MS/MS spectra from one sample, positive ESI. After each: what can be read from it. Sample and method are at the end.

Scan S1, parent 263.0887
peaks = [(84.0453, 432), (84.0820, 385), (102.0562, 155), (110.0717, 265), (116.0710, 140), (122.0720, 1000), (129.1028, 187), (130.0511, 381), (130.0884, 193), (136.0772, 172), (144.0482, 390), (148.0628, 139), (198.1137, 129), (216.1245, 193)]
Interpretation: Fragments with one fitting formula: 130.0511 C5H8NO3+, 116.0710 C5H10NO2+, 102.0562 C4H8NO2+, 84.0453 C4H6NO+. Commonly read as 84.0453 (glutamate or glutamine fragment), though other structures fit. RT 0.3 min.

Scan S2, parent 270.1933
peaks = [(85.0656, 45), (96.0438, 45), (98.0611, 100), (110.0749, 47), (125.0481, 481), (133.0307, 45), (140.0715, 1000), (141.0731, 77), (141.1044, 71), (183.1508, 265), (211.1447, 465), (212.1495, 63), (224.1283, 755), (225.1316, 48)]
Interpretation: [M+H]+ of C12H23N5O2; a weak lead is cyclo(L-Leu-Arg), CC(C)CC1NC(=O)C(CCCNC(=N)N)NC1=O or something close to it. Likely class: Carboxylic acids and derivatives. (p = 0.52). RT 0.8 min.
Fragment ions: 224.1283 = C10H16N4O2+•; 211.1447 = C11H19N2O2+; 183.1508 = C10H19N2O+; 140.0715 = C7H10NO2+; 125.0481 = C6H7NO2+•; 98.0611 = C5H8NO+; 85.0656 = C5H9O+
Ranked candidates for C12H23N5O2 [M+H]+: 41% cyclo(L-Leu-Arg), CC(C)CC1NC(=O)C(CCCNC(=N)N)NC1=O; 5% CCC(C)C1NC(=O)C(CCCNC(=N)N)NC1=O (in silico); 54% not listed

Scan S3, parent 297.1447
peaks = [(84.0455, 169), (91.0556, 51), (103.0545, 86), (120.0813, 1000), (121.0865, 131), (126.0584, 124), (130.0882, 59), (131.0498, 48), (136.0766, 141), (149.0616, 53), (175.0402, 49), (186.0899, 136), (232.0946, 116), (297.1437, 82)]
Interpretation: Best ion formula, uncertain: C14H21N2O5+. Likely class: Carboxylic acids and derivatives. (p = 0.76). RT 1.3 min.
Fragment ions: 297.1437 = C14H21N2O5+ precursor; 136.0766 = C8H10NO+; 131.0498 = C9H7O+; 120.0813 = C8H10N+; 103.0545 = C8H7+; 91.0556 = C7H7+; 84.0455 = C4H6NO+

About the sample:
Organism: Mus musculus
MS platform: maXis
Study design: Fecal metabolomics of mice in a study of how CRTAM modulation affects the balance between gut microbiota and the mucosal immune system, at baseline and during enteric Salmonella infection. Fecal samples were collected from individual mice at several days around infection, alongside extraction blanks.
Sex: male
Treatment: Salmonella infection
Extract: 50% methanol
Health: healthy
Time: day 0
Method: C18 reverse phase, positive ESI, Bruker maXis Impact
Material: feces
Study: SEED - Mouse Fecal Samples
MassIVE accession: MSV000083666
